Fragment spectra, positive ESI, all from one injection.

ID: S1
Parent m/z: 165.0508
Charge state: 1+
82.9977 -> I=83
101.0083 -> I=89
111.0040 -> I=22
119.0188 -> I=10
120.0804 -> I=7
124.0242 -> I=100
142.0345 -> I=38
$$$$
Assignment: Likely magnesium adduct ion: MgC6H9N2O2+. Estimated probability 0.87. Retention time: 455 s. Collision energy 40.

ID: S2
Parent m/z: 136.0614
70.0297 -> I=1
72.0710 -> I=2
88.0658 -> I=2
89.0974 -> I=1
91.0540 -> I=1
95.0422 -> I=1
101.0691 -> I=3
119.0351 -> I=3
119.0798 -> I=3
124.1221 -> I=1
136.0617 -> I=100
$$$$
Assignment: The ion is C5H6N5+. Retention time: 460 s. Collision energy 40.

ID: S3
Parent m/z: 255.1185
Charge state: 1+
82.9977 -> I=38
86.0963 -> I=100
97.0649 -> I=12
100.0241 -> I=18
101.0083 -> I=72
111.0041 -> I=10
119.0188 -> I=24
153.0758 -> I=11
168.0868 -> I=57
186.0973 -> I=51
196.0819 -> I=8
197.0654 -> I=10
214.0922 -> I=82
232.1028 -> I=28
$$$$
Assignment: Fragments with one fitting formula: 153.0758 C5H13O5+, 97.0649 C6H9O+. Retention time: 463 s. Collision energy 40.

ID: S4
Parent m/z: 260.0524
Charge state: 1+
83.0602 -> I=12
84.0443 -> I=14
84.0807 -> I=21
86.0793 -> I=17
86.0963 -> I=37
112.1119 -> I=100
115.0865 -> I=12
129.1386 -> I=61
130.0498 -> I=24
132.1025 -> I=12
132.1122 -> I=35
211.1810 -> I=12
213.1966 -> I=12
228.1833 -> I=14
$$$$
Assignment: Fragments with one fitting formula: 130.0498 C5H8NO3+, 115.0865 C5H11N2O+, 84.0443 C4H6NO+, 83.0602 C4H7N2+. The spectrum may be mixed. Retention time: 476 s. Collision energy 40.

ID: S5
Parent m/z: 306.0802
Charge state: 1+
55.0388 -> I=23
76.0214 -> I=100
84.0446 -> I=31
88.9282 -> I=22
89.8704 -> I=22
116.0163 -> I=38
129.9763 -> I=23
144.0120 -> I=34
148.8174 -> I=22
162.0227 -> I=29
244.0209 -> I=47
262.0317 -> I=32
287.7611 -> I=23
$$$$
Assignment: The ion is C10H13N5NaO5+. Another ion of the same compound would help confirm this. Some main peaks are unassigned, so the spectrum may be mixed. Retention time: 482 s. Collision energy 40.

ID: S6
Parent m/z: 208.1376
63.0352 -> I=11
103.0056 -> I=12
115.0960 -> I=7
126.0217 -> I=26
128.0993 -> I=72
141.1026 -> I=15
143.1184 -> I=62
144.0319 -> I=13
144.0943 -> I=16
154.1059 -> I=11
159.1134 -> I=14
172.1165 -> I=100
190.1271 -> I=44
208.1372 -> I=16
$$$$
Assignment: Neutral losses: H2O to 190.1271, 2 H2O to 172.1165, 3 H2O to 154.1059. Retention time: 516 s. Collision energy 40.

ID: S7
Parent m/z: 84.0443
56.0498 -> I=26 "C3H6N+"
84.0443 -> I=100 "C4H6NO+ (precursor)"
$$$$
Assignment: Likely formula C4H5NO ([M+H]+, ion C4H6NO+). Estimated probability 0.80. Retention time: 528 s. Collision energy 40.

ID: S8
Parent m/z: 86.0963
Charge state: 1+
56.0496 -> I=6 "C3H6N+"
57.0576 -> I=27
69.0699 -> I=100 "C5H9+"
75.9869 -> I=7
86.0963 -> I=95 "C5H12N+ (precursor)"
$$$$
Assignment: Likely formula C5H11N ([M+H]+, ion C5H12N+). Estimated probability 0.81. Retention time: 529 s. Collision energy 40.

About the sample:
Organism or sample type: Mus musculus
Instrument: Thermo Q Exactive Orbitrap
Study design: Mouse embryonic stem cell derived eye organoids were analysed by LC-MS/MS without isotopic labeling to document the natural abundance of isotopic carbons in metabolites. Three biologically independent samples were collected with no treatment.
Sample: strain: Rx-GFP knock-in EB5 embryonic stem cell line; extract: 80% methanol; treatment: none (no isotopic labeling); material: embryonic stem cell derived eye organoids; genotype: wild type
Dataset: Natural abundance of isotopic metabolite detection in mouse eye orgnaoids.
